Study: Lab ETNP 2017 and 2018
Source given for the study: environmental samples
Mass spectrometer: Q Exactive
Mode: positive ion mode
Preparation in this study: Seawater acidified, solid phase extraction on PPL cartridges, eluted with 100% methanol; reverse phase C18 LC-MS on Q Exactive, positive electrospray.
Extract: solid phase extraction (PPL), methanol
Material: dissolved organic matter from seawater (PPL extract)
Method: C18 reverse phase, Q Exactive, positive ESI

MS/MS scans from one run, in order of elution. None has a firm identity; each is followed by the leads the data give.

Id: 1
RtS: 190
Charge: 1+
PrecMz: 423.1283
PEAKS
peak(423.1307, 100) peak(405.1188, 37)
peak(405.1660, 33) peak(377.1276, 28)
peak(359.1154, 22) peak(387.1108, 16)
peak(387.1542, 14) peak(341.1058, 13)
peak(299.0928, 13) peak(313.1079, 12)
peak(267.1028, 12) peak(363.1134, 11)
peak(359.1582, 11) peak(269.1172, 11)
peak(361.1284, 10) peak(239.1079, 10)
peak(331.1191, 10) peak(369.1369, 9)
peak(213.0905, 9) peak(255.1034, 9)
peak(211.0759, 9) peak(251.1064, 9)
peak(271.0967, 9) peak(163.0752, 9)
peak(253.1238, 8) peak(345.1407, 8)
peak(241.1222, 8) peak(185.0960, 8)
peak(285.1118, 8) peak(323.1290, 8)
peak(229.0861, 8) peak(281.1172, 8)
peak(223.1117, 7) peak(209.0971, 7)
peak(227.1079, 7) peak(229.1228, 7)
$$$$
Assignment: Best ion formula, uncertain: C20H23O10+. This scan alone may not settle the call. Confidence 0.74.
Peak formulas, by exact mass: 423.1307: precursor; 405.1188: C20H21O9+ (H2O lost); 361.1284: C19H21O7+ (CH2O3 lost); 331.1191: C18H19O6+ (C2H4O4 lost); 313.1079: C18H17O5+; 299.0928: C17H15O5+; 285.1118: C17H17O4+; 281.1172: C18H17O3+; 271.0967: C16H15O4+; 269.1172: C17H17O3+; 267.1028: C17H15O3+; 251.1064: C17H15O2+; 241.1222: C16H17O2+; 239.1079: C16H15O2+; 229.1228: C15H17O2+; 229.0861: C14H13O3+; 227.1079: C15H15O2+; 223.1117: C16H15O+; 213.0905: C14H13O2+; 211.0759: C14H11O2+; 209.0971: C15H13O+; 185.0960: C13H13O+; 163.0752: C10H11O2+

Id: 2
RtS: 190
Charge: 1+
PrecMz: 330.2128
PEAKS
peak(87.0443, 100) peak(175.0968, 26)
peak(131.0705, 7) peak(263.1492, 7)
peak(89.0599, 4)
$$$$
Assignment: Best ion formula, uncertain: C13H32NO8+. Another ion of the same compound would help confirm this. Confidence 0.77.
Peak formulas, by exact mass: 263.1492: C12H23O6+ (CH9NO2 lost); 175.0968: C8H15O4+; 131.0705: C6H11O3+; 89.0599: C4H9O2+; 87.0443: C4H7O2+

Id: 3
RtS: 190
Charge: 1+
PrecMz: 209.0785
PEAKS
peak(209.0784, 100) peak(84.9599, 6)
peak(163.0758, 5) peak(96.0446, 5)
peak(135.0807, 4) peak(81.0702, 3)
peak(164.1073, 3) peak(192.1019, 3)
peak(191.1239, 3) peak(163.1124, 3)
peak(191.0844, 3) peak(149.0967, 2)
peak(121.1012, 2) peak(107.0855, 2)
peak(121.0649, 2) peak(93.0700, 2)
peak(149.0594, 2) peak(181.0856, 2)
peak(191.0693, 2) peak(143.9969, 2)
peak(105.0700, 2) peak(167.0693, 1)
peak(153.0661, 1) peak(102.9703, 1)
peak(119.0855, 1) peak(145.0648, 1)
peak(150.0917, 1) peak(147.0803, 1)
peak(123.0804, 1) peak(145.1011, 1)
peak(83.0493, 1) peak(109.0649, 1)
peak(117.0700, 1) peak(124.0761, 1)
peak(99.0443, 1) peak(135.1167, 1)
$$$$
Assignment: The ion is C9H14NaO4+. Another ion of the same compound would help confirm this.

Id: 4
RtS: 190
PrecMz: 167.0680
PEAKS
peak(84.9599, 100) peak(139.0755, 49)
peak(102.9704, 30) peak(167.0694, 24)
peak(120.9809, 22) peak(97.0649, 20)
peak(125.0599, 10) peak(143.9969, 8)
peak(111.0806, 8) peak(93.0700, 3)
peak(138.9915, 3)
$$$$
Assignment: Likely inorganic or metal-containing ion. This scan alone may not settle the call. Confidence 0.78.

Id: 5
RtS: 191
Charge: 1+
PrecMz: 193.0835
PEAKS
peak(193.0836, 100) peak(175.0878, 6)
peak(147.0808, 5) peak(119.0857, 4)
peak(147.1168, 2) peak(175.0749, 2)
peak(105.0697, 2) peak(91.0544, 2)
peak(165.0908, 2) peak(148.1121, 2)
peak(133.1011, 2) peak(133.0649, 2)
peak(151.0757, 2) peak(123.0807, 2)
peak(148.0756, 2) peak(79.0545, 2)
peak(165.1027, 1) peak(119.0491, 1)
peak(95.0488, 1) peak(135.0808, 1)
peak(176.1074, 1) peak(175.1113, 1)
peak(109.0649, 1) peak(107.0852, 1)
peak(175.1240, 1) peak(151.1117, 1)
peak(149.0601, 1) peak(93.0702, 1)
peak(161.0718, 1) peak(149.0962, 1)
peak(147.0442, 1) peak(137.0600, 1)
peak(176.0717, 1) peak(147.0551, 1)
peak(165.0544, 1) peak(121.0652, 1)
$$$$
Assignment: Best ion formula, uncertain: C9H14NaO3+.

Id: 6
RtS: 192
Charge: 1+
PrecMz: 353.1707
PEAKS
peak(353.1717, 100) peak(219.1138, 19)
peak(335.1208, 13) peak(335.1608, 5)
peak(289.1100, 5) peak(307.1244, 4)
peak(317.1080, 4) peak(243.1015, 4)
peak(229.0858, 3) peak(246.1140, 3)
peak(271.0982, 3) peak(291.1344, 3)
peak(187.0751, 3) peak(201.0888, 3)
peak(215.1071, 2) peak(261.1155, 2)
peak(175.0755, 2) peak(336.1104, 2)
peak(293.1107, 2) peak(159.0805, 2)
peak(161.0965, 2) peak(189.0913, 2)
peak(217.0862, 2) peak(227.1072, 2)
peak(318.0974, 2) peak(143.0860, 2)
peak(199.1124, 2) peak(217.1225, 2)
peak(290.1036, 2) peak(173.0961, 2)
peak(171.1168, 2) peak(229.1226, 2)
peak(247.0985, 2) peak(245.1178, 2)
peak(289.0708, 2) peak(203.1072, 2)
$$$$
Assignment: Best ion formula, uncertain: C17H25N2O6+. This scan alone may not settle the call. Confidence 0.85.
Peak formulas, by exact mass: 353.1717: precursor; 335.1608: C17H23N2O5+ (H2O lost); 291.1344: C15H19N2O4+ (C2H6O2 lost); 290.1036: C15H16NO5+ (C2H9NO lost); 245.1178: C15H17O3+; 243.1015: C15H15O3+; 229.1226: C15H17O2+; 229.0858: C14H13O3+; 227.1072: C15H15O2+; 219.1138: C12H15N2O2+; 217.1225: C14H17O2+; 217.0862: C13H13O3+; 215.1071: C14H15O2+; 203.1072: C13H15O2+; 199.1124: C14H15O+; 189.0913: C12H13O2+; 187.0751: C12H11O2+; 175.0755: C11H11O2+; 173.0961: C12H13O+; 171.1168: C13H15+; 161.0965: C11H13O+; 159.0805: C11H11O+; 143.0860: C11H11+
Chance of each structure for C17H24N2O6 [M+H]+: 0.16 CCn1c(=O)c(=O)n(CC(O)C(O)C(O)CO)c2cc(C)c(C)cc21; 0.05 COC(=O)CCN(CCOC(C)=O)c1cc(NC(C)=O)ccc1OC; 0.79 none of these

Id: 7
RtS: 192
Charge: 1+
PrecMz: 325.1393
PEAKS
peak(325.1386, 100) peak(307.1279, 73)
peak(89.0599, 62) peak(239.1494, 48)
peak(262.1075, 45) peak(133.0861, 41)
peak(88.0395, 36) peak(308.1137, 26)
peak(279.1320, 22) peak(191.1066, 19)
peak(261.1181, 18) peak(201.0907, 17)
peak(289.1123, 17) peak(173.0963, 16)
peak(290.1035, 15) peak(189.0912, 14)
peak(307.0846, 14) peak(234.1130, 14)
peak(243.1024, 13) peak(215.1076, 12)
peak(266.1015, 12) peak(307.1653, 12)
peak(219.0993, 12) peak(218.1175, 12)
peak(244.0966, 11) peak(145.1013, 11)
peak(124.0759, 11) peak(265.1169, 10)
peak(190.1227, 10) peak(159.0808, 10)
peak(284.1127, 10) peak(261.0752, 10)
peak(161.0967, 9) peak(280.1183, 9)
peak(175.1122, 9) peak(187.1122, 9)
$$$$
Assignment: The ion is C15H21N2O6+. Confidence 1.00.
Peak formulas, by exact mass: 325.1386: precursor; 308.1137: C15H18NO6+ (NH3 lost); 290.1035: C15H16NO5+ (H2O + NH3 lost); 284.1127: C13H18NO6+ (C2H3N lost); 280.1183: C14H18NO5+ (CH3NO lost); 262.1075: C14H16NO4+ (CH5NO2 lost); 261.0752: C14H13O5+ (CH8N2O lost); 244.0966: C14H14NO3+ (CH7NO3 lost); 234.1130: C13H16NO3+ (C2H5NO3 lost); 218.1175: C13H16NO2+; 215.1076: C14H15O2+; 201.0907: C13H13O2+; 191.1066: C12H15O2+; 190.1227: C12H16NO+; 189.0912: C12H13O2+; 187.1122: C13H15O+; 175.1122: C12H15O+; 173.0963: C12H13O+; 161.0967: C11H13O+; 159.0808: C11H11O+; 145.1013: C11H13+; 133.0861: C6H13O3+; 124.0759: C7H10NO+; 89.0599: C4H9O2+; 88.0395: C3H6NO2+

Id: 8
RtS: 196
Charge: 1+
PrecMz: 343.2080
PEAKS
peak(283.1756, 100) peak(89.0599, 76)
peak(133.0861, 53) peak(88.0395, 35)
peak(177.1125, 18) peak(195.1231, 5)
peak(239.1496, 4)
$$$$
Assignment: Tentatively NC(=O)OCCOCCOCCOCCOCCOCCO (C13H27NO8, [M+NH4]+). Class: Carboxylic acids and derivatives. Confidence 0.62.
Peak formulas, by exact mass: 283.1756: C12H27O7+ (CH4N2O lost); 195.1231: C8H19O5+; 177.1125: C8H17O4+; 133.0861: C6H13O3+; 89.0599: C4H9O2+; 88.0395: C3H6NO2+
Chance of each structure for C13H27NO8 [M+NH4]+: 0.62 NC(=O)OCCOCCOCCOCCOCCOCCO; 0.38 none of these

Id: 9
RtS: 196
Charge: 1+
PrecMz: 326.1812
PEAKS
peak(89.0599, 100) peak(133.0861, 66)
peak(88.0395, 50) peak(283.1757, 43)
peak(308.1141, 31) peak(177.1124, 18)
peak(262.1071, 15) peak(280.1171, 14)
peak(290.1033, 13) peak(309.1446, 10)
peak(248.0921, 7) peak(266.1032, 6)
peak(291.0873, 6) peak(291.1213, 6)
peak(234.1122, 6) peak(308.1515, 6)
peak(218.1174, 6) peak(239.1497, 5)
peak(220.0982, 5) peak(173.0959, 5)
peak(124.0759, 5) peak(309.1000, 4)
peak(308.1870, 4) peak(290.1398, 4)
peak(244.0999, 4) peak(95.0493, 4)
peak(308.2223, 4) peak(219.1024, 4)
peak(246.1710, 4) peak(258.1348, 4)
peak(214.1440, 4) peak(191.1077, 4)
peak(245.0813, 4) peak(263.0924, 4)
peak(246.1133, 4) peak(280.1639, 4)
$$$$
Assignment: Likely NC(=O)OCCOCCOCCOCCOCCOCCO (C13H27NO8, [M+H]+). Confidence 0.71.
Peak formulas, by exact mass: 283.1757: C12H27O7+ (HNCO lost); 239.1497: C10H23O6+ (*OCCOCCOCCOCCOCCO); 177.1124: C8H17O4+ (*CCOCCOCCOCCO); 173.0959: C12H13O+; 133.0861: C6H13O3+ (*CCOCCOCCO); 124.0759: C7H10NO+; 95.0493: C6H7O+; 89.0599: C4H9O2+ (*CCOCCO); 88.0395: C3H6NO2+
Chance of each structure for C13H27NO8 [M+H]+: 0.71 NC(=O)OCCOCCOCCOCCOCCOCCO; 0.29 none of these

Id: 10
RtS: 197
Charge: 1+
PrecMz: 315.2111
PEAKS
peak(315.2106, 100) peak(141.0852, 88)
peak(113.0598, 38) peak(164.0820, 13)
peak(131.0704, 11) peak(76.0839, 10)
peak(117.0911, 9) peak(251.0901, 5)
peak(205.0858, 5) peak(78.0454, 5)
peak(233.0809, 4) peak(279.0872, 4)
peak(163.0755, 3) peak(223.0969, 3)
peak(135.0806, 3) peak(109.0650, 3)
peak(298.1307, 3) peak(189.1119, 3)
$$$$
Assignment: By mass alone: 117.0911 C6H13O2+, 113.0598 C6H9O2+. Formula: undetermined. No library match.

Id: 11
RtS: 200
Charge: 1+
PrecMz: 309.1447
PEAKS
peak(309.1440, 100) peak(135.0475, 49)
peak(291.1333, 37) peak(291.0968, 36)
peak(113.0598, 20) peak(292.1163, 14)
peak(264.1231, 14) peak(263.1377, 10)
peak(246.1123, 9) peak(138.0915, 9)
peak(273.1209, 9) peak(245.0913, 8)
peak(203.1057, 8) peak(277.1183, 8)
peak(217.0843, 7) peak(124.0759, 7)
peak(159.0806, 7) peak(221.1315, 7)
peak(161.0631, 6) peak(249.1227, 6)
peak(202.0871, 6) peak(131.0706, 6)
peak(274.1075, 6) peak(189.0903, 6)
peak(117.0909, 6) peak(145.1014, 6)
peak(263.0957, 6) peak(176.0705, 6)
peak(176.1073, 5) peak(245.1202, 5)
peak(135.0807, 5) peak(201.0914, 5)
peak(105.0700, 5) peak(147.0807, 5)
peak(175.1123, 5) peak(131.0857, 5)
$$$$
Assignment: Best ion formula, uncertain: C15H21N2O5+. Confidence 0.81.
Peak formulas, by exact mass: 309.1440: precursor; 291.1333: C15H19N2O4+ (H2O lost); 277.1183: C14H17N2O4+ (CH4O lost); 274.1075: C15H16NO4+ (H2O + NH3 lost); 264.1231: C14H18NO4+ (CH3NO lost); 246.1123: C14H16NO3+ (CH5NO2 lost); 202.0871: C12H12NO2+; 201.0914: C13H13O2+; 189.0903: C12H13O2+; 176.1073: C11H14NO+; 176.0705: C10H10NO2+; 175.1123: C12H15O+; 159.0806: C11H11O+; 147.0807: C10H11O+; 145.1014: C11H13+; 138.0915: C8H12NO+; 135.0807: C9H11O+; 131.0857: C10H11+; 131.0706: C6H11O3+; 124.0759: C7H10NO+; 117.0909: C6H13O2+; 113.0598: C6H9O2+; 105.0700: C8H9+

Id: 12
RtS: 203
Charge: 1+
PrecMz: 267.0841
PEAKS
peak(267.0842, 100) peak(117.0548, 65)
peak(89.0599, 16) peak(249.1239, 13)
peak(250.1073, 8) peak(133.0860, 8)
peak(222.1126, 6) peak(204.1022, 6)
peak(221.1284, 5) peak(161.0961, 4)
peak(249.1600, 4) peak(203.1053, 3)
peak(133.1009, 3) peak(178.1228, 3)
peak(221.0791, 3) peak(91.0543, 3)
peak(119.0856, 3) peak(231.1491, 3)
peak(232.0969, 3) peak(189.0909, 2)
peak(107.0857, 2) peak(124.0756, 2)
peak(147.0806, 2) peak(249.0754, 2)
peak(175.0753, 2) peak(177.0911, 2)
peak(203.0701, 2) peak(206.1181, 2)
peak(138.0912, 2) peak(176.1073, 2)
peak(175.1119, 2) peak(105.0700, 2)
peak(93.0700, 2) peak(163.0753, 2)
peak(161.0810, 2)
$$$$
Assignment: Best ion formula, uncertain: C11H16NaO6+. Another ion of the same compound would help confirm this. Confidence 0.53.
Peak formulas, by exact mass: 267.0842: precursor; 221.0791: C10H14NaO4+ (CH2O2 lost); 133.0860: C6H13O3+; 119.0856: C9H11+; 117.0548: C5H9O3+; 91.0543: C7H7+; 89.0599: C4H9O2+

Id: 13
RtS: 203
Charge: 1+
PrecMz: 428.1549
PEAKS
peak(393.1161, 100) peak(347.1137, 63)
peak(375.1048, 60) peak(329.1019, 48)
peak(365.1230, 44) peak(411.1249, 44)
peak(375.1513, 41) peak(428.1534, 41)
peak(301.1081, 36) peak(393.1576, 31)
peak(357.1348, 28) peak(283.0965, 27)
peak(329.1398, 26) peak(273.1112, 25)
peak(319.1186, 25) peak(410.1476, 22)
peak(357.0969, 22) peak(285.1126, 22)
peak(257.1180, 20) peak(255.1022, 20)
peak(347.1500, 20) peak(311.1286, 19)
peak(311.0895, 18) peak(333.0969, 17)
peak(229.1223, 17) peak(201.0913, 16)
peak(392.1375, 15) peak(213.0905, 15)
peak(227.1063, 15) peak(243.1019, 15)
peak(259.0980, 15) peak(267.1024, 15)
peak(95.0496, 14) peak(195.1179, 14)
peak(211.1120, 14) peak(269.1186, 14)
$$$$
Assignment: Likely formula C19H22O10 ([M+NH4]+, ion C19H26NO10+). Confidence 0.88.
Peak formulas, by exact mass: 428.1534: precursor; 365.1230: C18H21O8+ (CH5NO2 lost); 357.0969: C19H17O7+ (H9NO3 lost); 347.1137: C18H19O7+ (CH7NO3 lost); 333.0969: C17H17O7+ (C2H9NO3 lost); 329.1019: C18H17O6+ (CH9NO4 lost); 319.1186: C17H19O6+; 301.1081: C17H17O5+; 285.1126: C17H17O4+; 283.0965: C17H15O4+; 269.1186: C17H17O3+; 267.1024: C17H15O3+; 257.1180: C16H17O3+; 255.1022: C16H15O3+; 243.1019: C15H15O3+; 229.1223: C15H17O2+; 227.1063: C15H15O2+; 213.0905: C14H13O2+; 211.1120: C15H15O+; 201.0913: C13H13O2+; 195.1179: C15H15+; 95.0496: C6H7O+

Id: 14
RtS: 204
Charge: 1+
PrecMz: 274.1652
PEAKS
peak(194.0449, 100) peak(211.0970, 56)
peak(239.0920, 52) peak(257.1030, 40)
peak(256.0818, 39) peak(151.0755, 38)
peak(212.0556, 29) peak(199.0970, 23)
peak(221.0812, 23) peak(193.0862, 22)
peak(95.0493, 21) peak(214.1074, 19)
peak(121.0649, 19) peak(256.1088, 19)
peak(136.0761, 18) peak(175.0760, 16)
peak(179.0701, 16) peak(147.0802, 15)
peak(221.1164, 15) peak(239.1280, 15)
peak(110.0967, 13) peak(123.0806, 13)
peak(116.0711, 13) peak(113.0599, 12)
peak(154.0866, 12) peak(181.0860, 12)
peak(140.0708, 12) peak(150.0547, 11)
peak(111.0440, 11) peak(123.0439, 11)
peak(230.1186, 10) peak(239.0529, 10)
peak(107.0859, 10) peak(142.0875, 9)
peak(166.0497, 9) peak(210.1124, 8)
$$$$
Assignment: The ion is C13H24NO5+. This scan alone may not settle the call.

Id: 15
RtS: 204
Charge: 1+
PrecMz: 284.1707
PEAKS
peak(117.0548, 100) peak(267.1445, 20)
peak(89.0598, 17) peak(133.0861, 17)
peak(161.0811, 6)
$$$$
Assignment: Tentatively COC(=O)COCCOCCOCCOCCO (C11H22O7, [M+NH4]+). Class: Carboxylic acids and derivatives. Confidence 0.69.
Peak formulas, by exact mass: 267.1445: C11H23O7+ (NH3 lost); 133.0861: C6H13O3+; 117.0548: C5H9O3+; 89.0598: C4H9O2+
Chance of each structure for C11H22O7 [M+NH4]+: 0.69 COC(=O)COCCOCCOCCOCCO; 0.31 none of these

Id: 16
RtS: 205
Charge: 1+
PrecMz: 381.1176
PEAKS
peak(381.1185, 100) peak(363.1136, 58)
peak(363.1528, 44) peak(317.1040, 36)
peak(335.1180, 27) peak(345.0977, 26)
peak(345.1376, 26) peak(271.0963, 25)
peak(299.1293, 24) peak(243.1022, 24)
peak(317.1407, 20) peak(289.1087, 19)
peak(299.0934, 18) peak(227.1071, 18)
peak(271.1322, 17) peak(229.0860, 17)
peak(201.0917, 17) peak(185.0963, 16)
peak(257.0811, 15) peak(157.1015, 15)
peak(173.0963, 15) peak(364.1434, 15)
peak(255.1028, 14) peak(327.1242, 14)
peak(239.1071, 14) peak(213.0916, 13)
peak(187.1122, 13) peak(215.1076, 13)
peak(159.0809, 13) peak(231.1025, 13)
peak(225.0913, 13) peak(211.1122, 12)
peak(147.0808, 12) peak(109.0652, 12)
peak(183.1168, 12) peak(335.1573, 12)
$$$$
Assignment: Best ion formula, uncertain: C18H21O9+. Confidence 0.58.
Peak formulas, by exact mass: 381.1185: precursor; 345.0977: C18H17O7+ (2 H2O lost); 271.0963: C16H15O4+; 257.0811: C15H13O4+; 255.1028: C16H15O3+; 243.1022: C15H15O3+; 239.1071: C16H15O2+; 231.1025: C14H15O3+; 229.0860: C14H13O3+; 227.1071: C15H15O2+; 225.0913: C15H13O2+; 215.1076: C14H15O2+; 213.0916: C14H13O2+; 211.1122: C15H15O+; 201.0917: C13H13O2+; 187.1122: C13H15O+; 185.0963: C13H13O+; 183.1168: C14H15+; 173.0963: C12H13O+; 159.0809: C11H11O+; 157.1015: C12H13+; 147.0808: C10H11O+; 109.0652: C7H9O+
